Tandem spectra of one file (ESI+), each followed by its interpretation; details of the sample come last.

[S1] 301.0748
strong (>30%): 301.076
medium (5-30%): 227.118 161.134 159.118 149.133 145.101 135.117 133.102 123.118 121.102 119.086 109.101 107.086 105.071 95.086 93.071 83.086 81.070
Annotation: Fragments with one fitting formula: 159.118 C12H15+, 149.133 C11H17+, 145.101 C11H13+, 135.117 C10H15+, 133.102 C10H13+, 123.118 C9H15+, 121.102 C9H13+, 119.086 C9H11+, 109.101 C8H13+, 105.071 C8H9+, 95.086 C7H11+, 81.070 C6H9+. Retention 13.9 min.

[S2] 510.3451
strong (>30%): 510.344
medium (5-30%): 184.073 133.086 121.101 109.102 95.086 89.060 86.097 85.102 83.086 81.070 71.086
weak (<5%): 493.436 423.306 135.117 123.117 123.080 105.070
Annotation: Candidate ion formulas, none certain: C25H52NO7S+, score 0.12. Fragments with one fitting formula: 135.117 C10H15+, 133.086 C6H13O3+, 123.117 C9H15+, 123.080 C8H11O+, 121.101 C9H13+, 109.102 C8H13+, 105.070 C8H9+, 95.086 C7H11+, 89.060 C4H9O2+, 86.097 C5H12N+, 85.102 C6H13+, 83.086 C6H11+, 81.070 C6H9+, 71.086 C5H11+. Commonly read as 133.086 (polyethylene glycol unit), 89.060 (polyethylene glycol unit), though other structures fit. Retention 14.0 min.

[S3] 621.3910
strong (>30%): 565.356 531.343 517.329 [C32H46NaO4+ loss of C8H8] 121.101 [C9H13+] 107.086 [C8H11+] 95.086 [C7H11+] 81.071 [C6H9+]
medium (5-30%): 564.356 561.249 545.214 425.266 135.081 [C9H11O+] 131.086 [C10H11+] 119.086 [C9H11+] 109.102 [C8H13+] 105.070 [C8H9+] 93.070 [C7H9+] 91.055 [C7H7+]
Annotation: Ion formula probably C40H54NaO4+. This ion alone may not settle the call. Retention 14.1 min.

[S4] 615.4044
strong (>30%): 155.107 [C9H15O2+] 113.096 [C7H13O+]
medium (5-30%): 109.102 [C8H13+] 97.065 [C6H9O+] 95.086 [C7H11+]
weak (<5%): 615.399 [C40H55O5+ precursor] 157.102 156.110 145.101 137.096 133.101 121.101 119.086 107.086 105.070 93.070 89.060 81.071
Annotation: Ion formula probably C40H55O5+. Retention 14.2 min.

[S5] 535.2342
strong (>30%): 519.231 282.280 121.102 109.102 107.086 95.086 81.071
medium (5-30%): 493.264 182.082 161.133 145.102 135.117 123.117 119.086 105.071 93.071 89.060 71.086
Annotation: Fragments with one fitting formula: 145.102 C11H13+, 135.117 C10H15+, 123.117 C9H15+, 121.102 C9H13+, 119.086 C9H11+, 109.102 C8H13+, 107.086 C8H11+, 105.071 C8H9+, 95.086 C7H11+, 93.071 C7H9+, 81.071 C6H9+. Retention 14.1 min.

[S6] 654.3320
strong (>30%): 637.306 [C33H51O8P2+ loss of NH3] 147.117 [C11H15+]
medium (5-30%): 654.337 [C33H54NO8P2+ precursor] 393.086 [C15H23O8P2+] 337.024 [C11H15O8P2+] 260.992 [C5H11O8P2+] 251.047 [C12H12O4P+] 91.055 [C7H7+] 83.050 [C5H7O+]
weak (<5%): 581.242 525.180 263.047 175.016 165.031 163.016 151.016 119.086 105.070
Annotation: Ion formula probably C33H54NO8P2+. Retention 14.2 min.
Possible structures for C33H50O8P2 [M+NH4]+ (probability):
- CC(C)(C)c1ccc(OP2(=O)OCC3(CO2)COP(=O)(Oc2ccc(C(C)(C)C)cc2C(C)(C)C)OC3)c(C(C)(C)C)c1: 31%
- something else: 69%

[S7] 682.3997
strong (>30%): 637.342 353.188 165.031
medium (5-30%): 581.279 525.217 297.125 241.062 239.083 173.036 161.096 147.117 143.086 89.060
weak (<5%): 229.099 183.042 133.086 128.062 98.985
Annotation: Fragments with one fitting formula: 161.096 C11H13O+, 147.117 C11H15+, 143.086 C11H11+, 89.060 C4H9O2+. Retention 14.1 min.

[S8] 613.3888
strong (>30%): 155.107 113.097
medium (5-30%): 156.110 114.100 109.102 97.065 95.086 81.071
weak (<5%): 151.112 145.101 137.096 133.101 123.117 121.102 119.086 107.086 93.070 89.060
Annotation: Candidate ion formulas, none certain: C40H53O5+, score 0.74. Top candidate: [M+H]+ of C40H52O5. If C40H53O5+: fragments: 155.107 C9H15O2+, 151.112 C10H15O+, 137.096 C9H13O+, 121.102 C9H13+, 119.086 C9H11+, 113.097 C7H13O+, 109.102 C8H13+, 107.086 C8H11+, 97.065 C6H9O+, 95.086 C7H11+, 93.070 C7H9+, 81.071 C6H9+. Retention 14.2 min.

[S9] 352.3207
strong (>30%): 335.294 109.102 [C8H13+] 95.086 [C7H11+] 83.086 [C6H11+] 81.070 [C6H9+]
medium (5-30%): 352.321 [C22H42NO2+ precursor] 317.284 [C22H37O+ loss of H2O + NH3] 149.132 [C11H17+] 137.133 [C10H17+] 135.117 [C10H15+] 123.117 [C9H15+] 121.101 [C9H13+] 107.086 [C8H11+] 97.102 [C7H13+] 97.065 [C6H9O+] 93.070 [C7H9+] 83.050 [C5H7O+] 79.055 [C6H7+]
Annotation: Ion formula C22H42NO2+; adduct and structure open. Retention 14.0 min.

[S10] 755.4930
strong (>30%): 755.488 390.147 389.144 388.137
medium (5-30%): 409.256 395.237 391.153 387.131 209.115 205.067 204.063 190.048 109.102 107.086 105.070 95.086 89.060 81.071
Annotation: Fragments with one fitting formula: 109.102 C8H13+, 107.086 C8H11+, 105.070 C8H9+, 95.086 C7H11+, 89.060 C4H9O2+, 81.071 C6H9+. Retention 13.8 min.

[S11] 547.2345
strong (>30%): 547.234 [C33H31N4O4+ precursor] 529.224 [C33H29N4O3+ loss of H2O]
medium (5-30%): 501.229 [C32H29N4O2+ loss of CH2O2] 486.206 [C31H26N4O2+•] 388.139
weak (<5%): 519.239 [C32H31N4O3+ loss of CO] 514.200 [C32H26N4O3+•] 485.192 473.235 [C31H29N4O+ loss of C2H2O3] 471.181 457.239 457.167 [C29H21N4O2+ loss of C4H10O2] 442.215 427.192 229.071 109.102 95.086 [C7H11+] 81.071
Annotation: Ion formula probably C33H31N4O4+. Retention 14.2 min.
Possible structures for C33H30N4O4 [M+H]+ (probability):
- C=CC1=C(C)c2cc3[nH]c(cc4nc5c6c7[nH]c(cc1n2)c(C)c7C(=O)OC6(O)C(=O)CCC5C4C)c(C)c3C=C (in silico): 11%
- something else: 89%

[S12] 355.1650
strong (>30%): 355.165 [C20H23N2O4+ precursor] 215.130 [C14H17NO+•]
medium (5-30%): 337.293 337.154 254.117 [C16H16NO2+ loss of C4H7NO2] 216.138 [C14H18NO+ loss of C6H5NO3] 184.112 [C13H14N+ loss of C7H9NO4] 174.091 [C11H12NO+ loss of C9H11NO3] 169.088 [C12H11N+•] 148.076 [C9H10NO+] 130.065 [C9H8N+]
weak (<5%): 295.144 294.136 [C18H18N2O2+•] 214.122 [C14H16NO+ loss of C6H7NO3] 200.107 [C13H14NO+ loss of C7H9NO3] 173.084 [C11H11NO+•] 100.040 [C4H6NO2+] 81.070 [C6H9+]
Annotation: [M+H]+ of C20H22N2O4; best candidate, uncertain: Asperorydine H, CNc1cccc2c1C(=O)C1C3C(O)=C(C(C)=O)C(=O)N3C(C)(C)C1C2. Retention 13.9 min.
Possible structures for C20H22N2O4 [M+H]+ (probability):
- Asperorydine H, CNc1cccc2c1C(=O)C1C3C(O)=C(C(C)=O)C(=O)N3C(C)(C)C1C2: 65%
- something else: 35%

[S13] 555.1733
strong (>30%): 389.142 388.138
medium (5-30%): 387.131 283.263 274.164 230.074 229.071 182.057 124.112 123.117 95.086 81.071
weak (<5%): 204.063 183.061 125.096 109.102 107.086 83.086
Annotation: Fragments with one fitting formula: 124.112 C8H14N+, 123.117 C9H15+, 95.086 C7H11+. Retention 14.0 min.

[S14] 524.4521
strong (>30%): 524.452 [C28H62NO7+ precursor] 479.394 [C26H55O7+ loss of C2H7N] 283.175 [C12H27O7+] 133.086 89.060
medium (5-30%): 329.304 285.279 [C18H37O2+] 177.112 143.107 [C8H15O2+] 97.102 [C7H13+] 85.102 [C6H13+] 71.086 [C5H11+]
weak (<5%): 239.149 [C10H23O6+] 195.123 [C8H19O5+] 117.091 [C6H13O2+] 111.117 [C8H15+] 107.071 [C4H11O3+] 83.086
Annotation: Likely formula C28H58O7 ([M+NH4]+, ion C28H62NO7+). Retention 14.3 min.
Possible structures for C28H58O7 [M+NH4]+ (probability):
- CCCCCCCCCCCCCCCCOCCOCCOCCOCCOCCOCCO: 50%
- something else: 50%

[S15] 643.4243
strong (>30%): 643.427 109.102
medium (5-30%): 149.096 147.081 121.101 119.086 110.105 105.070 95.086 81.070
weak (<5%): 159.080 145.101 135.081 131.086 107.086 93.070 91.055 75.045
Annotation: Fragments with one fitting formula: 159.080 C11H11O+, 149.096 C10H13O+, 145.101 C11H13+, 135.081 C9H11O+, 131.086 C10H11+, 121.101 C9H13+, 119.086 C9H11+, 109.102 C8H13+, 107.086 C8H11+, 105.070 C8H9+, 95.086 C7H11+, 93.070 C7H9+, 91.055 C7H7+, 81.070 C6H9+. Retention 14.0 min.

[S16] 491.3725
strong (>30%): 451.273 447.348 [C28H47O4+ loss of C2H4O] 303.231 133.101 [C10H13+] 121.101 [C9H13+] 119.086 [C9H11+] 109.102 [C8H13+] 107.086 [C8H11+] 105.070 [C8H9+] 95.086 [C7H11+] 89.060 81.070 [C6H9+] 71.086 [C5H11+]
medium (5-30%): 394.211 388.137 137.133 [C10H17+] 123.117 [C9H15+] 97.102 [C7H13+]
Annotation: Ion formula probably C30H51O5+. Retention 13.9 min.

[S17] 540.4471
strong (>30%): 327.201 [C14H31O8+] 133.086 89.060
medium (5-30%): 177.112
weak (<5%): 283.175 239.149 221.138 195.123 130.086 107.071 87.045 85.102 71.086
Annotation: Tentatively CCCCCCCCCCCCCCOCCOCCOCCOCCOCCOCCOCCO or a related isomer (C28H58O8, [M+NH4]+). Likely class: Organooxygen compounds. Retention 14.1 min.
Possible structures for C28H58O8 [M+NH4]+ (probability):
- CCCCCCCCCCCCCCOCCOCCOCCOCCOCCOCCOCCO: 61%
- something else: 39%

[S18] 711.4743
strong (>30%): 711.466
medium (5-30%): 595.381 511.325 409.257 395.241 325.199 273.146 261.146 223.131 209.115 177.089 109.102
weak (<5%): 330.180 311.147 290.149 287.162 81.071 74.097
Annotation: Fragments with one fitting formula: 109.102 C8H13+, 81.071 C6H9+. Retention 14.1 min.

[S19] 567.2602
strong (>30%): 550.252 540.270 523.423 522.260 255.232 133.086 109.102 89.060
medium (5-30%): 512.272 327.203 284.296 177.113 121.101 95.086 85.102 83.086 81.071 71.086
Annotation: Fragments with one fitting formula: 133.086 C6H13O3+, 121.101 C9H13+, 109.102 C8H13+, 95.086 C7H11+, 89.060 C4H9O2+, 83.086 C6H11+. Commonly read as 133.086 (polyethylene glycol unit), 89.060 (polyethylene glycol unit), though other structures fit. Retention 14.3 min.

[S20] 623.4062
strong (>30%): 367.165 113.097 [C7H13O+] 81.071 [C6H9+]
medium (5-30%): 565.359 349.154 135.081 [C9H11O+] 133.101 [C10H13+] 121.101 [C9H13+] 119.086 [C9H11+] 109.102 [C8H13+] 109.065 [C7H9O+] 107.086 [C8H11+] 105.070 [C8H9+] 95.086 [C7H11+] 95.050 [C6H7O+] 93.070 [C7H9+] 91.055 [C7H7+] 85.102 [C6H13+]
Annotation: Likely formula C40H56O4 ([M+Na]+, ion C40H56NaO4+). A better scan would help confirm this. Retention 14.0 min.
Possible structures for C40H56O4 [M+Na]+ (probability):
- violaxanthin, CC(C=CC=C(C)C=CC12OC1(C)CC(O)CC2(C)C)=CC=CC=C(C)C=CC=C(C)C=CC12OC1(C)CC(O)CC2(C)C: 4%
- capsorubin, CC(C=CC=C(C)C=CC(=O)C1(C)CC(O)CC1(C)C)=CC=CC=C(C)C=CC=C(C)C=CC(=O)C1(C)CC(O)CC1(C)C: 3%
- 9'-cis-neoxanthin, CC(C=C=C1C(C)(C)CC(O)CC1(C)O)=CC=CC(C)=CC=CC=C(C)C=CC=C(C)C=CC12OC1(C)CC(O)CC2(C)C: 3%
- something else: 90%

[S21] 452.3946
strong (>30%): 239.149 [C10H23O6+] 133.086 89.060
medium (5-30%): 177.112 151.097 [C6H15O4+]
weak (<5%): 195.123 [C8H19O5+] 141.055 130.086 107.071 [C4H11O3+] 87.045 85.102 71.086
Annotation: [M+NH4]+ of C24H50O6; probably CCCCCCCCCCCCCCOCCOCCOCCOCCOCCO or a near isomer. Likely class: Organooxygen compounds. Retention 14.2 min.
Possible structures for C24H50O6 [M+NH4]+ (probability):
- CCCCCCCCCCCCCCOCCOCCOCCOCCOCCO: 75%
- something else: 25%

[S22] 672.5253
strong (>30%): 133.086 [C6H13O3+] 89.060 [C4H9O2+]
medium (5-30%): 285.279 [C18H37O2+] 177.112 [C8H17O4+] 117.091 [C6H13O2+] 97.102 [C7H13+] 87.045 [C4H7O2+] 85.102 [C6H13+] 83.086 [C6H11+] 73.065 [C4H9O+] 71.086 [C5H11+]
weak (<5%): 672.532 [C34H74NO11+ precursor] 655.500 [C34H71O11+ loss of NH3] 329.305 221.138 131.070 111.117 107.071
Annotation: Tentatively CCCCCCCCCCCCCCOCCOCCOCCOCCOCCOCCOCCOCCOCCOCCO or a related isomer (C34H70O11, [M+NH4]+). Likely class: Organooxygen compounds. Retention 14.2 min.
Possible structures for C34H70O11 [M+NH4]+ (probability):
- CCCCCCCCCCCCCCOCCOCCOCCOCCOCCOCCOCCOCCOCCOCCO: 58%
- something else: 42%

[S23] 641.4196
strong (>30%): 157.101 [C12H13+] 155.107 [C9H15O2+] 149.096 [C10H13O+] 147.080 [C10H11O+] 145.101 [C11H13+] 143.085 [C11H11+] 133.101 [C10H13+] 131.086 [C10H11+] 119.086 [C9H11+] 113.096 [C7H13O+] 109.101 [C8H13+] 105.070 [C8H9+] 97.065 [C6H9O+] 95.086 [C7H11+] 93.070 [C7H9+] 91.055 [C7H7+] 89.060
medium (5-30%): 159.080 [C11H11O+]
Annotation: Tentatively Crassostreaxanthin A acetate, CC(=O)CC1CC(C)C(C)(CC(=O)C(C)=CC=CC(C)=CC=CC=C(C)C=CC=C(C)C#CC2=C(C)CC(OC(C)=O)CC2(C)C)O1 or a related isomer (C42H56O5, [M+H]+). Likely class: Prenol lipids. Retention 13.8 min.
Possible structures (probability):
- Crassostreaxanthin A acetate, CC(=O)CC1CC(C)C(C)(CC(=O)C(C)=CC=CC(C)=CC=CC=C(C)C=CC=C(C)C#CC2=C(C)CC(OC(C)=O)CC2(C)C)O1 as [M+H]+: 29%
- Fucoxanthin, CC(=O)OC1CC(C)(C)C(=C=CC(C)=CC=CC(C)=CC=CC=C(C)C=CC=C(C)C(=O)CC23OC2(C)CC(O)CC3(C)C)C(C)(O)C1 as [M+H-H2O]+: 5%
- CC(=O)CC(O)CC(C)=C(C)CC(=O)C(C)=CC=CC(C)=CC=CC=C(C)C=CC=C(C)C#CC1=C(C)CC(OC(C)=O)CC1(C)C as [M+H]+: 3%
- something else: 63%

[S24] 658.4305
strong (>30%): 658.431 [C38H60NO8+ precursor] 623.395 [C38H55O7+ loss of H2O + NH3] 169.086 [C9H13O3+] 151.112 [C10H15O+] 123.117 [C9H15+] 95.086 [C7H11+] 93.070 [C7H9+] 81.070 [C6H9+]
medium (5-30%): 641.405 [C38H57O8+ loss of NH3] 605.384 [C38H53O6+ loss of 2 H2O + NH3] 155.107 [C9H15O2+] 133.101 [C10H13+] 123.081 [C8H11O+] 109.102 [C8H13+] 107.086 [C8H11+] 105.070 [C8H9+] 97.065 [C6H9O+] 79.055 [C6H7+]
Annotation: Ion formula probably C38H60NO8+. Retention 14.3 min.

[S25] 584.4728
strong (>30%): 371.228 [C16H35O9+] 133.086 [C6H13O3+] 89.060 [C4H9O2+]
medium (5-30%): 177.112 [C8H17O4+]
weak (<5%): 584.470 [C30H66NO9+ precursor] 327.201 283.175 239.149 221.138 131.071 130.086 109.102 [C8H13+] 107.071 87.045 [C4H7O2+] 85.102 71.086
Annotation: Tentatively CCCCCCCCCCCCCCOCCOCCOCCOCCOCCOCCOCCOCCO or a related isomer (C30H62O9, [M+NH4]+). Likely class: Organooxygen compounds. Retention 14.1 min.
Possible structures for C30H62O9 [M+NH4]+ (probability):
- CCCCCCCCCCCCCCOCCOCCOCCOCCOCCOCCOCCOCCO: 60%
- something else: 40%

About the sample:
Organism listed for the study: Streptomyces
Instrument: Q Exactive
Study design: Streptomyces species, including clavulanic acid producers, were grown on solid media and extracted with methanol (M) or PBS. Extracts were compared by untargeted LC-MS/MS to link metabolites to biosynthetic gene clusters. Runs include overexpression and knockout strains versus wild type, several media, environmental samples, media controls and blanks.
Extract: methanol
Title: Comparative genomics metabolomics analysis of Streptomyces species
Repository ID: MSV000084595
